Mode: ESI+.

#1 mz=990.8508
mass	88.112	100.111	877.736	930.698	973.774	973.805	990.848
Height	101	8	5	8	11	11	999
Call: Tentative composition C64H112NO6+. Observed at 10.1 min.

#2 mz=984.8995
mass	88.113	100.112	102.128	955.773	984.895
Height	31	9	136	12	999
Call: Tentative composition C63H118NO6+. Likely class: Glycerolipids. Observed at 10.5 min.

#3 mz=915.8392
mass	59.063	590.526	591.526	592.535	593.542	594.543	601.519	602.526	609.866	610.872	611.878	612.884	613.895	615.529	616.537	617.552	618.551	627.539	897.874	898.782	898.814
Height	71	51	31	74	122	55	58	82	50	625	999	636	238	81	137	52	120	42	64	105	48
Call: Tentative composition C59H111O6+. This ion alone may not settle the call. Observed at 10.4 min.

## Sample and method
Sample origin: Rattus norvegicus
Study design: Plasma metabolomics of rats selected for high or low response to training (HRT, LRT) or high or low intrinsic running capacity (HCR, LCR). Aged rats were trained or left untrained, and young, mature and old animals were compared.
This injection: treatment: 8 weeks exercise training; sex: Female; method: RP LC-QTOF; material: plasma; strain: high responder to training (HRT); time: 106 week of age
Data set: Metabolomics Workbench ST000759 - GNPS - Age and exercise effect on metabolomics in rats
